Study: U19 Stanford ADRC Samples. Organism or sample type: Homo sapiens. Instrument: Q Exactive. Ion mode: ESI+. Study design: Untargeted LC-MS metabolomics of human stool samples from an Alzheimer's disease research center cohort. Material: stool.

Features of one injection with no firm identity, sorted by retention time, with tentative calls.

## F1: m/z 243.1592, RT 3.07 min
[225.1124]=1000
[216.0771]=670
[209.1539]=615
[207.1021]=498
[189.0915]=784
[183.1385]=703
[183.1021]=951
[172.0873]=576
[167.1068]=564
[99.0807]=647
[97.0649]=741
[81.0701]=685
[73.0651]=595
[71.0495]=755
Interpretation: C13H23O4+; most likely C13H22O4 as [M+H]+. No structure assigned. Estimated probability 0.79.
Annotated peaks: 183.1385 C11H19O2+; 183.1021 C10H15O3+; 167.1068 C10H15O2+; 99.0807 C6H11O+; 97.0649 C6H9O+; 81.0701 C6H9+; 73.0651 C4H9O+; 71.0495 C4H7O+

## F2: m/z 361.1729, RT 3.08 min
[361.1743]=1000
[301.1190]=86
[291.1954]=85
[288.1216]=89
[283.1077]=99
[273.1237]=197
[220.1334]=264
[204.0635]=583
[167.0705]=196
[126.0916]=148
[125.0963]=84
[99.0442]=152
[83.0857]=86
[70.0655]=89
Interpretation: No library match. Formula: undetermined. By mass alone: 126.0916 C7H12NO+, 125.0963 C8H13O+, 99.0442 C5H7O2+, 83.0857 C6H11+, 70.0655 C4H8N+. Possible markers: 70.0655 (proline immonium).

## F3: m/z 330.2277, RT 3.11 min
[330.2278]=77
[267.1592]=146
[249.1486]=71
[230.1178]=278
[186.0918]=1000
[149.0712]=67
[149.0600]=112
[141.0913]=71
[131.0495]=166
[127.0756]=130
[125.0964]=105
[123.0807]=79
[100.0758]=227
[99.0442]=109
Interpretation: The ion is C17H32NO5+. A better scan would help confirm this. Much of the strong signal is not assigned to this ion.

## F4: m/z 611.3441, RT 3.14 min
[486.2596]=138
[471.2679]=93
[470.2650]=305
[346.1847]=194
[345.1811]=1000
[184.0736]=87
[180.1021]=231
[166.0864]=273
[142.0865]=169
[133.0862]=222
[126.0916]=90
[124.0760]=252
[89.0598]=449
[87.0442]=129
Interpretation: C33H47N4O7+; most likely C33H46N4O7 as [M+H]+. No structure assigned. Estimated probability 0.83.
Annotated peaks: 486.2596 C26H36N3O6+; 470.2650 C26H36N3O5+; 345.1811 C19H25N2O4+; 180.1021 C10H14NO2+; 166.0864 C9H12NO2+; 142.0865 C7H12NO2+; 126.0916 C7H12NO+; 124.0760 C7H10NO+; 87.0442 C4H7O2+
Chance of each structure for C33H46N4O7 [M+H]+: CCC1C(C=C2NC(Cc3[nH]c(CC4NC(=O)C(C(C)O)=C4C)c(C)c3CCC(=O)O)=C(CCC(=O)O)C2C)NC(=O)C1C: 9%; CCC1C(CC2=NC(Cc3[nH]c(CC4NC(=O)C(CCO)=C4C)c(C)c3CCC(=O)O)C(CCC(=O)O)=C2C)NC(=O)C1C (in silico): 7%; CCC1=C(C)C(Cc2[nH]c(Cc3[nH]c(CC4NC(=O)C(C)C4CCO)c(C)c3CCC(=O)O)c(CCC(=O)O)c2C)NC1=O (in silico): 4%; none of these: 80%

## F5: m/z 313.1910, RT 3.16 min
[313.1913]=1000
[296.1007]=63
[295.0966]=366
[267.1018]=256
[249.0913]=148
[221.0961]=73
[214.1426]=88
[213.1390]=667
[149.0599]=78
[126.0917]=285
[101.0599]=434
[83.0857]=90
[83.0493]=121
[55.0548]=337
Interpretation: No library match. Formula: undetermined. By mass alone: 126.0917 C7H12NO+, 101.0599 C5H9O2+, 83.0857 C6H11+, 83.0493 C5H7O+, 55.0548 C4H7+.

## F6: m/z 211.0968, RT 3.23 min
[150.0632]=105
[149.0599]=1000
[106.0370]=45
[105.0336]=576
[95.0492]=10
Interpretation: [M+H]+ of C11H14O4; a weak lead is 2-(2-Hydroxyethoxy)ethyl benzoate, O=C(OCCOCCO)c1ccccc1 or something close to it. Estimated probability 0.52.
Annotated peaks: 149.0599 C9H9O2+; 105.0336 C7H5O+
Chance of each structure for C11H14O4 [M+H]+: 2-(2-Hydroxyethoxy)ethyl benzoate, O=C(OCCOCCO)c1ccccc1: 44%; none of these: 56%

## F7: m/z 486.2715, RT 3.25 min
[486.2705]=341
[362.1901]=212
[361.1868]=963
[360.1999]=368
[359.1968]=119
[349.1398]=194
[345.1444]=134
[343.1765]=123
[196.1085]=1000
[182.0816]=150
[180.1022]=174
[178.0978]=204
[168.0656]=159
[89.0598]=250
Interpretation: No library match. Formula: undetermined. By mass alone: 168.0656 C8H10NO3+, 89.0598 C4H9O2+. Possible markers: 89.0598 (polyethylene glycol unit).

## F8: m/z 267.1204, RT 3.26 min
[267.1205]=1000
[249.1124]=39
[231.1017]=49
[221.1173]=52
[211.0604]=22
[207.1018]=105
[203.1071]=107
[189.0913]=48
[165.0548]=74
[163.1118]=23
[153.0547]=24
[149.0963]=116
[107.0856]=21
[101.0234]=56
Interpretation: C12H20NaO5+; most likely C12H20O5 as [M+Na]+. No structure assigned. A better scan would help confirm this. Estimated probability 0.77.
Annotated peaks: 267.1205 C12H20NaO5+ (precursor); 207.1018 C12H15O3+; 189.0913 C12H13O2+; 165.0548 C9H9O3+; 163.1118 C11H15O+; 153.0547 C8H9O3+; 149.0963 C10H13O+; 107.0856 C8H11+; 101.0234 C4H5O3+

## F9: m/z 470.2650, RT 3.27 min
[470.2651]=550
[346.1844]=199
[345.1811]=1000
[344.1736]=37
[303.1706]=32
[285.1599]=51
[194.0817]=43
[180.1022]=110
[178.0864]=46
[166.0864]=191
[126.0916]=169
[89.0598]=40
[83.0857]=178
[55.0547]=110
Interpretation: Ion formula probably C26H36N3O5+. May be an in-source fragment. Estimated probability 0.74.
Annotated peaks: 470.2651 C26H36N3O5+ (precursor); 345.1811 C19H25N2O4+; 285.1599 C17H21N2O2+; 194.0817 C10H12NO3+; 180.1022 C10H14NO2+; 178.0864 C10H12NO2+; 166.0864 C9H12NO2+; 126.0916 C7H12NO+; 83.0857 C6H11+; 55.0547 C4H7+

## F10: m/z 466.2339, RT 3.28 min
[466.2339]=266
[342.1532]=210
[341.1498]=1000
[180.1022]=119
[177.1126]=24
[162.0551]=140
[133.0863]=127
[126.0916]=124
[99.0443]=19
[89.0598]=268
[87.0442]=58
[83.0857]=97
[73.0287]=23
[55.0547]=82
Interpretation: Ion formula probably C26H32N3O5+. Estimated probability 0.51.
Annotated peaks: 466.2339 C26H32N3O5+ (precursor); 341.1498 C19H21N2O4+; 180.1022 C10H14NO2+; 162.0551 C9H8NO2+; 126.0916 C7H12NO+; 87.0442 C4H7O2+; 83.0857 C6H11+; 55.0547 C4H7+

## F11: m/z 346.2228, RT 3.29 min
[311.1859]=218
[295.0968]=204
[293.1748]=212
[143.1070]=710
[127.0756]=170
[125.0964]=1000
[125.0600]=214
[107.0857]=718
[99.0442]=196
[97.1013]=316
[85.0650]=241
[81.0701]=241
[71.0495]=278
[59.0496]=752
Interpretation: C17H32NO6+; most likely C17H28O6 as [M+NH4]+. No structure assigned. Estimated probability 0.83.
Annotated peaks: 311.1859 C17H27O5+; 293.1748 C17H25O4+; 143.1070 C8H15O2+; 127.0756 C7H11O2+; 125.0964 C8H13O+; 125.0600 C7H9O2+; 107.0857 C8H11+; 99.0442 C5H7O2+; 97.1013 C7H13+; 85.0650 C5H9O+; 81.0701 C6H9+; 71.0495 C4H7O+; 59.0496 C3H7O+

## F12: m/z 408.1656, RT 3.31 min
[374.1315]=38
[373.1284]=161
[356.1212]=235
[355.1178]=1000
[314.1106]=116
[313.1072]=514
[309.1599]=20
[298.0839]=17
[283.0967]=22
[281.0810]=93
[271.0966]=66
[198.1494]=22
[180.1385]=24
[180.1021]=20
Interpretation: [M+NH4]+ of C20H22O8; best candidate, uncertain: COc1cc(CCC(=O)O)cc(-c2cc(CCC(=O)O)cc(OC)c2O)c1O. Class: Phenylpropanoic acids. Estimated probability 0.64.
Annotated peaks: 373.1284 C20H21O7+; 355.1178 C20H19O6+; 313.1072 C18H17O5+; 281.0810 C17H13O4+; 271.0966 C16H15O4+
Chance of each structure for C20H22O8 [M+NH4]+: COc1cc(CCC(=O)O)cc(-c2cc(CCC(=O)O)cc(OC)c2O)c1O: 64%; none of these: 36%

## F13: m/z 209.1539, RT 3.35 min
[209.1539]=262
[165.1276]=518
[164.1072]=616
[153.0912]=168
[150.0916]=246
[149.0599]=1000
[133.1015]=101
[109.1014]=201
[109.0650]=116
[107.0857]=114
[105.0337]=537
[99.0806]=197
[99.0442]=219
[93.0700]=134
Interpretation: C13H21O2+; most likely C13H20O2 as [M+H]+. No structure assigned. Estimated probability 0.89.
Annotated peaks: 209.1539 C13H21O2+ (precursor); 165.1276 C11H17O+; 153.0912 C9H13O2+; 133.1015 C10H13+; 109.1014 C8H13+; 109.0650 C7H9O+; 107.0857 C8H11+; 105.0337 C7H5O+; 99.0806 C6H11O+; 99.0442 C5H7O2+; 93.0700 C7H9+

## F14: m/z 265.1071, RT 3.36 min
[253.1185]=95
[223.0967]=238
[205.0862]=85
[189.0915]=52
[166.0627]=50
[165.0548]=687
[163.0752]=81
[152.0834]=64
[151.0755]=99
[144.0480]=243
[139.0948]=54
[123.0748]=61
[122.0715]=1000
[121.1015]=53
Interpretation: Ion formula probably C14H17O5+.

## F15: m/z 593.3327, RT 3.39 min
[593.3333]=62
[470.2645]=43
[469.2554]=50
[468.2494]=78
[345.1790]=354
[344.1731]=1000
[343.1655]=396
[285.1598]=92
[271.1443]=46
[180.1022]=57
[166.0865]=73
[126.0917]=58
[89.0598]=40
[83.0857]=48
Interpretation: C33H45N4O6+; most likely C33H44N4O6 as [M+H]+. No structure assigned. Class: Tetrapyrroles and derivatives. Estimated probability 0.72.
Annotated peaks: 593.3333 C33H45N4O6+ (precursor); 470.2645 C26H36N3O5+; 468.2494 C26H34N3O5+; 344.1731 C19H24N2O4+•; 343.1655 C19H23N2O4+; 285.1598 C17H21N2O2+; 271.1443 C16H19N2O2+; 180.1022 C10H14NO2+; 166.0865 C9H12NO2+; 126.0917 C7H12NO+; 83.0857 C6H11+
Chance of each structure for C33H44N4O6 [M+H]+: CCC1=C(C)C(Cc2[nH]c(C=C3N=C(CC4NC(=O)C(C)C4CC)C(C)=C3CCC(=O)O)c(CCC(=O)O)c2C)NC1=O (in silico): 16%; none of these: 84%

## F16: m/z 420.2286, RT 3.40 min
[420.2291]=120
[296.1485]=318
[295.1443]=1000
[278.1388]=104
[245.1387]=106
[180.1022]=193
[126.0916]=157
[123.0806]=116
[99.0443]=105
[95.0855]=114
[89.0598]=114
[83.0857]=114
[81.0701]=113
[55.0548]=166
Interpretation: Ion formula probably C25H30N3O3+. A better scan would help confirm this. Estimated probability 0.69.
Annotated peaks: 420.2291 C25H30N3O3+ (precursor); 295.1443 C18H19N2O2+; 180.1022 C10H14NO2+; 126.0916 C7H12NO+; 123.0806 C8H11O+; 99.0443 C5H7O2+; 95.0855 C7H11+; 83.0857 C6H11+; 81.0701 C6H9+; 55.0548 C4H7+

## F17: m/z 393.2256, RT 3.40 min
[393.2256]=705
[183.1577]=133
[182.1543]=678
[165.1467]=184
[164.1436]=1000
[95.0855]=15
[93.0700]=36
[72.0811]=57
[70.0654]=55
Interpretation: Ion formula probably C20H34NaO6+. A better scan would help confirm this.

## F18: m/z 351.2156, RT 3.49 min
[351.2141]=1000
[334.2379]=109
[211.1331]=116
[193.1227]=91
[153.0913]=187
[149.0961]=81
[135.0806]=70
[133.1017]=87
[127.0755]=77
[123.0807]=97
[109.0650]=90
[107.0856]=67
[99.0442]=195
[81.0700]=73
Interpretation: C18H32NaO5+; most likely C18H32O5 as [M+Na]+. No structure assigned. Estimated probability 0.84.
Annotated peaks: 351.2141 C18H32NaO5+ (precursor); 211.1331 C12H19O3+; 193.1227 C12H17O2+; 153.0913 C9H13O2+; 149.0961 C10H13O+; 135.0806 C9H11O+; 133.1017 C10H13+; 127.0755 C7H11O2+; 123.0807 C8H11O+; 109.0650 C7H9O+; 107.0856 C8H11+; 99.0442 C5H7O2+; 81.0700 C6H9+

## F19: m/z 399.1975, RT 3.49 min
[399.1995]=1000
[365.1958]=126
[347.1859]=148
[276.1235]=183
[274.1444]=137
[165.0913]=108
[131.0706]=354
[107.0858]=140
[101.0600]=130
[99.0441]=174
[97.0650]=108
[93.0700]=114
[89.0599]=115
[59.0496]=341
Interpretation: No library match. Ranked ion formulas (unconfirmed): C15H31N2O10+ (score 0.22, explains 75%). By mass alone: 131.0706 C6H11O3+, 107.0858 C8H11+, 101.0600 C5H9O2+, 99.0441 C5H7O2+, 97.0650 C6H9O+, 93.0700 C7H9+, 89.0599 C4H9O2+, 59.0496 C3H7O+. Possible markers: 89.0599 (polyethylene glycol unit).

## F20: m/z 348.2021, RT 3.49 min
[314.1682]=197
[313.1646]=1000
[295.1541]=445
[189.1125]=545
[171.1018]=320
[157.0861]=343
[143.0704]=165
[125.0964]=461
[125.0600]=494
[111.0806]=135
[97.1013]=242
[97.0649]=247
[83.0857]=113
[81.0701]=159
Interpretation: Ion formula probably C16H30NO7+.
Annotated peaks: 313.1646 C16H25O6+; 295.1541 C16H23O5+; 189.1125 C9H17O4+; 171.1018 C9H15O3+; 157.0861 C8H13O3+; 143.0704 C7H11O3+; 125.0964 C8H13O+; 125.0600 C7H9O2+; 111.0806 C7H11O+; 97.1013 C7H13+; 97.0649 C6H9O+; 83.0857 C6H11+; 81.0701 C6H9+

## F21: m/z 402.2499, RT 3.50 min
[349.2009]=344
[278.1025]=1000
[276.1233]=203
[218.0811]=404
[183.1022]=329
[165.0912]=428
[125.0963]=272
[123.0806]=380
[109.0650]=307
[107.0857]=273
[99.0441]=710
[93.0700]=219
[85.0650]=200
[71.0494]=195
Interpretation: Ion formula probably C20H36NO7+. Estimated probability 0.63.
Annotated peaks: 349.2009 C20H29O5+; 218.0811 C12H12NO3+; 183.1022 C10H15O3+; 165.0912 C10H13O2+; 125.0963 C8H13O+; 123.0806 C8H11O+; 109.0650 C7H9O+; 107.0857 C8H11+; 99.0441 C5H7O2+; 93.0700 C7H9+; 85.0650 C5H9O+; 71.0494 C4H7O+

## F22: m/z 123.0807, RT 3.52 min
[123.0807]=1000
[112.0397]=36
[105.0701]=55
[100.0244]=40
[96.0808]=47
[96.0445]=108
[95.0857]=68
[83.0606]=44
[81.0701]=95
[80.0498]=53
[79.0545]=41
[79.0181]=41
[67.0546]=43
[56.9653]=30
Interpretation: C8H11O+; most likely C8H10O as [M+H]+. No structure assigned.

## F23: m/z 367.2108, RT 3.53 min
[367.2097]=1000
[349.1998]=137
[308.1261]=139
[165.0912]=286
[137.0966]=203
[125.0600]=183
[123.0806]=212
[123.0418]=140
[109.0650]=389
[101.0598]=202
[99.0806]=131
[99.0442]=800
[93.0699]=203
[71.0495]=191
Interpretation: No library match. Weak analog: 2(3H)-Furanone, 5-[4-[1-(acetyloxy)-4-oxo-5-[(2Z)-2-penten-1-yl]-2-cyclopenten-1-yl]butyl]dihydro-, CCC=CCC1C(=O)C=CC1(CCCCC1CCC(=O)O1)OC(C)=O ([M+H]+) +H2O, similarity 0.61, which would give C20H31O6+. Ranked ion formulas (unconfirmed): C20H31O6+ (score 0.77, explains 91%). If C20H31O6+: main product ions: 165.0912 C10H13O2+, 137.0966 C9H13O+, 125.0600 C7H9O2+, 123.0806 C8H11O+, 109.0650 C7H9O+, 101.0598 C5H9O2+, 99.0806 C6H11O+, 99.0442 C5H7O2+, 93.0699 C7H9+, 71.0495 C4H7O+. Mass differences fit H2O to 349.1998.

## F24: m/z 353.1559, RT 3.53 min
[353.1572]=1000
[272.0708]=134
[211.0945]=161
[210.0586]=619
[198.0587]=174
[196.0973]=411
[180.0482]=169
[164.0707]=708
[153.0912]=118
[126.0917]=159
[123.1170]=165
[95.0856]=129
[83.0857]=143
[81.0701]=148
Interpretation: Ion formula probably C16H26NaO7+. Another ion of the same compound would help confirm this.

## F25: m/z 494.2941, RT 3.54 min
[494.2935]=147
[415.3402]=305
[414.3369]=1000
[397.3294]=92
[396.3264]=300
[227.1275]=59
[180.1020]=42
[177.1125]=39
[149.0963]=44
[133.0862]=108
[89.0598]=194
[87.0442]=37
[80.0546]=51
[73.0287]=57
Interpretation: C27H44NO5S+; most likely C27H43NO5S as [M+H]+. No structure assigned. Estimated probability 0.72.
Annotated peaks: 494.2935 C27H44NO5S+ (precursor); 414.3369 C27H44NO2+; 396.3264 C27H42NO+; 227.1275 C12H19O4+; 180.1020 C10H14NO2+; 149.0963 C10H13O+; 73.0287 C3H5O2+

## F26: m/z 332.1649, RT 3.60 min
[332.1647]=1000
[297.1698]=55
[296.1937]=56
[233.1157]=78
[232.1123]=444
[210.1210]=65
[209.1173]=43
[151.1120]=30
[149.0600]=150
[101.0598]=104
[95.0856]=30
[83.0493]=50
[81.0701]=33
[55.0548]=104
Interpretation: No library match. Ranked ion formulas (unconfirmed): C22H22NO2+ (score 0.48, explains 72%). By mass alone: 151.1120 C10H15O+, 101.0598 C5H9O2+, 95.0856 C7H11+, 83.0493 C5H7O+, 81.0701 C6H9+, 55.0548 C4H7+.

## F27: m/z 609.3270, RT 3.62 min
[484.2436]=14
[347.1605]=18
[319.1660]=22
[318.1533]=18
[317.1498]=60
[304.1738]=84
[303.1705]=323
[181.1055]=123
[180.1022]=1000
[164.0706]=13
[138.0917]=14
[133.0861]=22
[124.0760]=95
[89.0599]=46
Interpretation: Ion formula probably C33H45N4O7+. Class: Tetrapyrroles and derivatives. Estimated probability 0.87.
Annotated peaks: 317.1498 C17H21N2O4+; 303.1705 C17H23N2O3+; 180.1022 C10H14NO2+; 124.0760 C7H10NO+

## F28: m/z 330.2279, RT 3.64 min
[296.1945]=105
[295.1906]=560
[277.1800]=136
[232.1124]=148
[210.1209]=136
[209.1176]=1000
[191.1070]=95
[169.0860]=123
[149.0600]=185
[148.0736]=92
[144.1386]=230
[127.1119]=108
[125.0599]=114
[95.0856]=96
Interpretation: The ion is C17H32NO5+. Estimated probability 0.96.
Annotated peaks: 295.1906 C17H27O4+; 277.1800 C17H25O3+; 169.0860 C9H13O3+; 149.0600 C9H9O2+; 127.1119 C8H15O+; 125.0599 C7H9O2+; 95.0856 C7H11+

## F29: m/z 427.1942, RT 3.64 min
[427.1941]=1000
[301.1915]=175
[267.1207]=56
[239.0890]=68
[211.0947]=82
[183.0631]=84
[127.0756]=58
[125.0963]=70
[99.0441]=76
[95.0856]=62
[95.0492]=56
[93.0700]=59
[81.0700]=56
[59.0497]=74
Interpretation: C19H32NaO9+; most likely C19H32O9 as [M+Na]+. No structure assigned. Estimated probability 0.80.
Annotated peaks: 427.1941 C19H32NaO9+ (precursor); 267.1207 C12H20NaO5+; 239.0890 C10H16NaO5+; 211.0947 C9H16NaO4+; 183.0631 C7H12NaO4+; 127.0756 C7H11O2+; 125.0963 C8H13O+; 99.0441 C5H7O2+; 95.0856 C7H11+; 95.0492 C6H7O+; 93.0700 C7H9+; 81.0700 C6H9+; 59.0497 C3H7O+
